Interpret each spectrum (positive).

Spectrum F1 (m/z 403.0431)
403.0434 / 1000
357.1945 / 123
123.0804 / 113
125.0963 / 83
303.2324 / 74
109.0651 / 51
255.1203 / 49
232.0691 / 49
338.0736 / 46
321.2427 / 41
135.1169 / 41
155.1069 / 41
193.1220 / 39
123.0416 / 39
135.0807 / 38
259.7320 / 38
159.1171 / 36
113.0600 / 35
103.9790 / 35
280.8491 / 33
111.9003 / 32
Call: Composition C20H12NaO8+; not identified further. Another ion of the same compound would help confirm this. RT 267 s.

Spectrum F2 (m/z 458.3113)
377.2327 / 1000 C22H33O5+ (loss of C2H11NO2)
359.2225 / 335 C22H31O4+ (loss of C2H13NO3)
413.2542 / 295 C22H37O7+ (loss of C2H7N)
183.1020 / 249 C10H15O3+
365.2330 / 212 C21H33O5+ (loss of C3H11NO2)
395.2432 / 200 C22H35O6+ (loss of C2H9NO)
378.2366 / 157
167.1070 / 131 C10H15O2+
267.1600 / 128 C15H23O4+
347.2227 / 121 C21H31O4+
341.2117 / 89 C22H29O3+
317.2116 / 88
223.1331 / 73 C13H19O3+
149.0963 / 73 C10H13O+
163.1120 / 67 C11H15O+
279.1594 / 66
133.1013 / 64 C10H13+
360.2261 / 54
121.1013 / 54 C9H13+
414.2573 / 52
123.0804 / 51 C8H11O+
195.1019 / 47 C11H15O3+
307.1906 / 47
249.1490 / 43 C15H21O3+
205.1224 / 41 C13H17O2+
139.0753 / 40 C8H11O2+
123.0418 / 40
107.0857 / 39
Call: Ion C24H44NO7+, likely [M+NH4]+ of C24H40O7; structure open. RT 269 s.

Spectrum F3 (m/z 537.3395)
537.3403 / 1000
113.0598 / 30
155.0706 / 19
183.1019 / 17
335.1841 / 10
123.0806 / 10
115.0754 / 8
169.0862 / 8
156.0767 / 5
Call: Small ions: 155.0706 C8H11O3+, 123.0806 C8H11O+, 115.0754 C6H11O2+, 113.0598 C6H9O2+. Tentative formulas, best first: C28H50NaO8+ (score 0.35, explains 92%); C30H49O8+ (score 0.16, explains 92%). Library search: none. RT 270 s.

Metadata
Organism: Streptomyces sp.
Instrument: Q Exactive
Preparation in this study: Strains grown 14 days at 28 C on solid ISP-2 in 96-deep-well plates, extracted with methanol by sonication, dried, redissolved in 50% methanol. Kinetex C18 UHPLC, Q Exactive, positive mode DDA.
Medium: ISP-2 agar
Extract: methanol
Time: 14 days
Material: culture extract
Method: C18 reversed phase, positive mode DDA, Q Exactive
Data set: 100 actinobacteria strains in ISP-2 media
